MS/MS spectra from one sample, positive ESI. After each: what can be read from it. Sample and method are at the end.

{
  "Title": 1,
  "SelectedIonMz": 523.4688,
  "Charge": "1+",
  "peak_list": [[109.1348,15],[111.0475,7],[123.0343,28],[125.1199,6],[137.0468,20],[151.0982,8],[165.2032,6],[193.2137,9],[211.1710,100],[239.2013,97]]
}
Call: Ion formula C33H63O4+; adduct and structure open. A better scan would help confirm this. Retention 70.6 min.

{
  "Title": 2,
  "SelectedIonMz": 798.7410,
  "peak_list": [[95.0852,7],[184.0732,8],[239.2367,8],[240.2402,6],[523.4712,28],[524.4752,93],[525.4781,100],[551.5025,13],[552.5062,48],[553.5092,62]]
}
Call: Ion formula probably C49H98NO6+. What was isolated is the M+2 isotope of that ion. Retention 70.4 min.

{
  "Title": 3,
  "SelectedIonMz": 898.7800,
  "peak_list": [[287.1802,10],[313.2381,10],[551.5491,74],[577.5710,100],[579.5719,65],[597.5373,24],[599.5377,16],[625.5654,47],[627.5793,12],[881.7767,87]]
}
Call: Ion formula probably C57H104NO6+. A better scan would help confirm this. Retention 70.7 min.
Peak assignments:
287.1802 C22H23+
313.2381 C18H33O4+
577.5710 C42H73+
579.5719 C38H75O3+
599.5377 C40H71O3+

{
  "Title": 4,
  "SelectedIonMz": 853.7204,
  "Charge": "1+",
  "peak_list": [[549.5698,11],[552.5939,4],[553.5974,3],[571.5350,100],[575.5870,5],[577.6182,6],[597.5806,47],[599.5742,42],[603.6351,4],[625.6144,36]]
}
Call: Ion formula C53H98NaO6+; adduct and structure open. Likely class: Glycerolipids. A better scan would help confirm this. Retention 70.5 min.
Peak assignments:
597.5806 C38H77O4+
625.6144 C40H81O4+

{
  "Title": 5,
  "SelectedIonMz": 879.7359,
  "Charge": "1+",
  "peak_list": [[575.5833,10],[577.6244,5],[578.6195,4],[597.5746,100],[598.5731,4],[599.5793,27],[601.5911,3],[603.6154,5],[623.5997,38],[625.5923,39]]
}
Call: Ion formula C55H100NaO6+; adduct and structure open. A better scan would help confirm this. Retention 70.7 min.

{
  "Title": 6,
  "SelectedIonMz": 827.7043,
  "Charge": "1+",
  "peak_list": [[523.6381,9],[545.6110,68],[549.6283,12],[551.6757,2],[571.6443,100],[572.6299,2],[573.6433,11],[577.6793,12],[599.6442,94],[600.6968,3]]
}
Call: Ion formula C51H96NaO6+; adduct and structure open. A better scan would help confirm this. Retention 70.4 min.

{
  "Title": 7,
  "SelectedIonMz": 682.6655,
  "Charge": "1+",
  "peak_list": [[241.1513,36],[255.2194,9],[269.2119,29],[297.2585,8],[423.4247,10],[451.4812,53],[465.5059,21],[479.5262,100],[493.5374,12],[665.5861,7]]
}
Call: Ion formula probably C43H88NO4+. A better scan would help confirm this. Retention 70.8 min.

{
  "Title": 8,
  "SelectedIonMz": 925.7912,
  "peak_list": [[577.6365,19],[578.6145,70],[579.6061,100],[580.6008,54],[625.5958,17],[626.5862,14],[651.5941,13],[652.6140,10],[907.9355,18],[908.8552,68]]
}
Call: Ion formula probably C58H105N2O6+. Another ion of the same compound would help confirm this. Retention 70.2 min.
Peak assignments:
577.6365 C39H81N2+
579.6061 C39H79O2+
580.6008 C38H78NO2+
626.5862 C42H76NO2+
652.6140 C45H80O2+•

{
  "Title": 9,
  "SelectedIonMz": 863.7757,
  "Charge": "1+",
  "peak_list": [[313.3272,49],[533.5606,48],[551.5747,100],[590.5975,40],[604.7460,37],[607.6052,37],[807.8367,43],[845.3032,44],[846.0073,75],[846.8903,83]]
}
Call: Ion formula probably C53H103N2O6+. Another ion of the same compound would help confirm this. Retention 70.5 min.

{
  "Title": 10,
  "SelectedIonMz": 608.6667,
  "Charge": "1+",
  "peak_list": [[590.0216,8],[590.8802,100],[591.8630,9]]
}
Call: Ion formula probably C41H86NO+. Retention 70.6 min.

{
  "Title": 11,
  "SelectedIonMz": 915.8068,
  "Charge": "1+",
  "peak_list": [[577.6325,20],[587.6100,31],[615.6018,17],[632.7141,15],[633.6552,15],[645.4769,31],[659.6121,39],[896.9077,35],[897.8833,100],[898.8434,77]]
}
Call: Ion formula probably C57H107N2O6+. Another ion of the same compound would help confirm this. Retention 70.6 min.

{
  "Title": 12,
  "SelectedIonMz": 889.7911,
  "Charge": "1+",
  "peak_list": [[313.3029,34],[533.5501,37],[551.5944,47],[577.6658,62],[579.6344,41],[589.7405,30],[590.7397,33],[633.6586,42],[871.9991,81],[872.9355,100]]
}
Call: Ion formula probably C55H105N2O6+. Another ion of the same compound would help confirm this. Retention 70.5 min.

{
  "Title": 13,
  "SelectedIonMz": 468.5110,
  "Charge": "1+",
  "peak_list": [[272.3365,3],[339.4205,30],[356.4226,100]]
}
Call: Ion formula C31H66NO+; adduct and structure open. A better scan would help confirm this. Retention 70.1 min.

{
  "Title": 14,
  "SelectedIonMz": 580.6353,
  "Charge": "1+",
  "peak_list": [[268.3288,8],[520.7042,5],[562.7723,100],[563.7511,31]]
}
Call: Likely inorganic or metal-containing ion. Retention 70.3 min.

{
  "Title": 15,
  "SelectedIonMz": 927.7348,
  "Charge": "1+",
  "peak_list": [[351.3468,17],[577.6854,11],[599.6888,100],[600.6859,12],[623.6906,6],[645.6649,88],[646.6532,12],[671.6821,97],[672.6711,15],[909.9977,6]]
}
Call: Ion formula C59H100NaO6+; adduct and structure open. A better scan would help confirm this. Retention 70.2 min.

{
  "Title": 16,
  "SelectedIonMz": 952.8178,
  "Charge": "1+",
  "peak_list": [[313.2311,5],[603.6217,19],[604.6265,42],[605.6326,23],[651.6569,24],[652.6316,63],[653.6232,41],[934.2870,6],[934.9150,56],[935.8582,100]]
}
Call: Ion formula probably C61H108NO6+. What was isolated is the M+2 isotope of that ion. Retention 70.6 min.

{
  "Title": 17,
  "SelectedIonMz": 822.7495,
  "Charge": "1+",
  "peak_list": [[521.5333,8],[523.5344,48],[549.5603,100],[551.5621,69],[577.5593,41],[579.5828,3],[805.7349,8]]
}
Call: Ion formula probably C51H100NO6+. A better scan would help confirm this. Retention 70.7 min.
Peak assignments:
549.5603 C37H73O2+

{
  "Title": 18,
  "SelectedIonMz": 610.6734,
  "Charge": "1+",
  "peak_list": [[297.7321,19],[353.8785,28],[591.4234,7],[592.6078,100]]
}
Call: Likely inorganic or metal-containing ion. Retention 70.7 min.

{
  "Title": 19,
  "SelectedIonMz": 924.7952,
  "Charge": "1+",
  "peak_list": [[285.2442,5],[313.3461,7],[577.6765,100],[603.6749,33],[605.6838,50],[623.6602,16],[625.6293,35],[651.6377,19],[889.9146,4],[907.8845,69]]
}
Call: Ion formula probably C59H106NO6+. Retention 70.8 min.

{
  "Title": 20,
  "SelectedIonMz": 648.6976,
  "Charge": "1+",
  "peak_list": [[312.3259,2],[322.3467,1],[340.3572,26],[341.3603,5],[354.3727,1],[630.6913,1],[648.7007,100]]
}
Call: Tentatively N-docosyldocosanamide, CCCCCCCCCCCCCCCCCCCCCCNC(=O)CCCCCCCCCCCCCCCCCCCCC or a related isomer (C44H89NO, [M+H]+). Retention 70.4 min.
Peak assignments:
312.3259 C20H42NO+
340.3572 C22H46NO+
648.7007 precursor
Ranked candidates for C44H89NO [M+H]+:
N-docosyldocosanamide, CCCCCCCCCCCCCCCCCCCCCCNC(=O)CCCCCCCCCCCCCCCCCCCCC (0.51)
not listed (0.49)

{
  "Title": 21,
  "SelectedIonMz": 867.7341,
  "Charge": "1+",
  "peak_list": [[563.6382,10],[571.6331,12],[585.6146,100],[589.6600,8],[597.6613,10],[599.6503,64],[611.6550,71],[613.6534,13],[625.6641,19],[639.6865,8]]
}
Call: Ion formula C54H100NaO6+; adduct and structure open. A better scan would help confirm this. Retention 70.9 min.

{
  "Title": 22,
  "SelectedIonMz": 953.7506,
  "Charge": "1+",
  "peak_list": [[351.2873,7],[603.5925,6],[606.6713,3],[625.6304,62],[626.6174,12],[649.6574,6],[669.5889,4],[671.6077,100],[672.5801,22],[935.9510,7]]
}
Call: Ion formula probably C61H102NaO6+. Retention 70.3 min.
Peak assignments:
625.6304 C44H81O+
671.6077 C46H80NaO+

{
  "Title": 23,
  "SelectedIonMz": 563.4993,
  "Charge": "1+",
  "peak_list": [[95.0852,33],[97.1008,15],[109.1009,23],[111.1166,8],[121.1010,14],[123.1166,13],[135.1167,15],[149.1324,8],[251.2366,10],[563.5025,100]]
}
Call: Ion formula probably C36H67O4+. Retention 70.9 min.
Peak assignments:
95.0852 C7H11+
97.1008 C7H13+
109.1009 C8H13+
111.1166 C8H15+
121.1010 C9H13+
123.1166 C9H15+
135.1167 C10H15+
149.1324 C11H17+
251.2366 C17H31O+
563.5025 precursor

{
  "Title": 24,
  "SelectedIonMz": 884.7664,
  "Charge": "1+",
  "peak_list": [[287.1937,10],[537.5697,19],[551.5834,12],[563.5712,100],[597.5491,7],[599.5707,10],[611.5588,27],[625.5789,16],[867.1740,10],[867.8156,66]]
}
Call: Ion formula probably C56H102NO6+. Retention 70.2 min.

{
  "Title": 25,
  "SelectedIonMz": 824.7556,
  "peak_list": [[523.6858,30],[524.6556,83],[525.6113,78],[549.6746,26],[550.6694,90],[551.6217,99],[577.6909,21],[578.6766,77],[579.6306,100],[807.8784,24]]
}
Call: Ion formula probably C51H100NO6+. What was isolated is the M+2 isotope of that ion. Retention 70.4 min.

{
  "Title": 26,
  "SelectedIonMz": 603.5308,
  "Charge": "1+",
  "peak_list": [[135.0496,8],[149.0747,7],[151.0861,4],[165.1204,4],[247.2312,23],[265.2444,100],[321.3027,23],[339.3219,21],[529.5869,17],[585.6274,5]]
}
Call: Ion formula C39H71O4+; adduct and structure open. A better scan would help confirm this. Much of the strong signal is not assigned to this ion. Retention 70.5 min.

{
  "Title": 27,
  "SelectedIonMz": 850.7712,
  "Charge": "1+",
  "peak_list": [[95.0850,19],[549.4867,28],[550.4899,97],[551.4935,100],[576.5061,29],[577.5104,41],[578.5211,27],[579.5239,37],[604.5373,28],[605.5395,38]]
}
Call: Ion formula probably C53H102NO6+. What was isolated is the M+2 isotope of that ion. Retention 70.4 min.

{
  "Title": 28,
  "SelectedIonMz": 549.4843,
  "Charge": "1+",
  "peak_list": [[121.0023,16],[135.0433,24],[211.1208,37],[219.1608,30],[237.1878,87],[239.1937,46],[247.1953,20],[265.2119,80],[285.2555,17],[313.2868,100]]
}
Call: Ion formula C35H65O4+; adduct and structure open. A better scan would help confirm this. Much of the strong signal is not assigned to this ion. Retention 70.6 min.

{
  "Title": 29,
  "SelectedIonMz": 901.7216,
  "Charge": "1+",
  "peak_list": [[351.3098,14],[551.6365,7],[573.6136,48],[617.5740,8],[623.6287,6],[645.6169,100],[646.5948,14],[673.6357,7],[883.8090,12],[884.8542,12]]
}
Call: Ion formula C57H98NaO6+; adduct and structure open. A better scan would help confirm this. Retention 70.2 min.

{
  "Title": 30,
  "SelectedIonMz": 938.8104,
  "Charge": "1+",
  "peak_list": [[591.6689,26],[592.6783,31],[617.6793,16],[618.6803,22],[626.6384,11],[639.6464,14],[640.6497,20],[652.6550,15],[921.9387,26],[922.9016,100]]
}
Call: Ion formula probably C60H108NO6+. Retention 70.9 min.

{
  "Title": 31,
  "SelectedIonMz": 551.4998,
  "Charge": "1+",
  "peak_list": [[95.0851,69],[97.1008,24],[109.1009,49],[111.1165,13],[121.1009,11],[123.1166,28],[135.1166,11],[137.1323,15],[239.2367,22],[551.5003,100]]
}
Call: Ion formula probably C35H67O4+. Likely class: Glycerolipids. A better scan would help confirm this. Retention 70.5 min.
Peak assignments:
95.0851 C7H11+
97.1008 C7H13+
109.1009 C8H13+
111.1165 C8H15+
121.1009 C9H13+
123.1166 C9H15+
135.1166 C10H15+
137.1323 C10H17+
239.2367 C16H31O+
551.5003 precursor

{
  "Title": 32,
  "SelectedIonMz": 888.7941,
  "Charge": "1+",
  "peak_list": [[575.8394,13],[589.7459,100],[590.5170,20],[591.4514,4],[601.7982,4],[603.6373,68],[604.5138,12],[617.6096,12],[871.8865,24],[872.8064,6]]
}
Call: Ion formula probably C56H106NO6+. A better scan would help confirm this. Retention 70.9 min.

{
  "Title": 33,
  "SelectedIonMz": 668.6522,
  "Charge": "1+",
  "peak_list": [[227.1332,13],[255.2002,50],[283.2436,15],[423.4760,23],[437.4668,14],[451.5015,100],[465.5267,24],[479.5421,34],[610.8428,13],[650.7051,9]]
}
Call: Ion formula probably C42H86NO4+. A better scan would help confirm this. Retention 70.3 min.

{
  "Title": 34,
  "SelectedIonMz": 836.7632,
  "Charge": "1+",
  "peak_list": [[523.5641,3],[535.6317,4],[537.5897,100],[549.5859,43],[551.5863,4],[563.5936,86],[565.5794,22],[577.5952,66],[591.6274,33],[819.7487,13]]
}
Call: Ion formula C52H102NO6+; adduct and structure open. A better scan would help confirm this. Retention 70.7 min.

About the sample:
Species: Homo sapiens
Mass spectrometer: LTQ Orbitrap Velos
Study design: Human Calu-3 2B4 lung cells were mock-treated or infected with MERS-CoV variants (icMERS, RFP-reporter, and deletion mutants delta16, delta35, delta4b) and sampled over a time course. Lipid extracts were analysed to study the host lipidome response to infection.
Time: 12 hours
Treatment: icMERS-CoV infection
Material: Calu-3 2B4 cells
Method: lipidomics, positive mode
Dataset: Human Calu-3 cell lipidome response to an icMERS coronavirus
